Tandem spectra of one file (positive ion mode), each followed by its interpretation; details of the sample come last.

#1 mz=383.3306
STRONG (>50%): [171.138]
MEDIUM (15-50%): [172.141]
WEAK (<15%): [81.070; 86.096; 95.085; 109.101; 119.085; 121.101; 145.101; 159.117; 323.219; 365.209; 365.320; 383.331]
The ion is C27H43O+. Some main peaks are unassigned, so the spectrum may be mixed. Elutes at 5.1 min.

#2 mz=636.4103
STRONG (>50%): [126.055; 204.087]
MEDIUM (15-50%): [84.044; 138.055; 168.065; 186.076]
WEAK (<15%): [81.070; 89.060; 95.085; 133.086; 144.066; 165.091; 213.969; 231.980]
Fragments with one fitting formula: 144.066 C6H10NO3+, 138.055 C7H8NO2+, 126.055 C6H8NO2+, 89.060 C4H9O2+, 84.044 C4H6NO+, 81.070 C6H9+. Elutes at 5.1 min.

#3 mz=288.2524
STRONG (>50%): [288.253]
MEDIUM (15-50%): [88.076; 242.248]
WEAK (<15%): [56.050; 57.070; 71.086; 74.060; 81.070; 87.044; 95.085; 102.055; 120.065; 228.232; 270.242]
Ion C16H34NO3+, likely [M+H]+ of C16H33NO3; structure open. Elutes at 5.1 min.
Peak formulas, by exact mass: 56.050 = C3H6N+ | 57.070 = C4H9+ | 71.086 = C5H11+ | 74.060 = C3H8NO+ | 81.070 = C6H9+ | 87.044 = C4H7O2+ | 88.076 = C4H10NO+ | 95.085 = C7H11+ | 102.055 = C4H8NO2+ | 120.065 = C4H10NO3+ | 228.232 = C14H30NO+ (C2H4O2 lost) | 242.248 = C15H32NO+ (CH2O2 lost) | 270.242 = C16H32NO2+ (H2O lost) | 288.253 = C16H34NO3+ precursor
Structure candidates for C16H33NO3 [M+H]+, most likely first: 2-[dodecyl(2-hydroxyethyl)amino]acetic acid, CCCCCCCCCCCCN(CCO)CC(=O)O (0.25) | something else (0.75)

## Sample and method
Species: Homo sapiens
MS platform: Q Exactive
Study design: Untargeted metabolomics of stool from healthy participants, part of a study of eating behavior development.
Material: stool
Extract: ethanol-water (9:1)
Method: C18 RP-UHPLC, Q Exactive, positive mode
Clinical group: healthy
Study: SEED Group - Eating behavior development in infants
Tags: Metabolomics
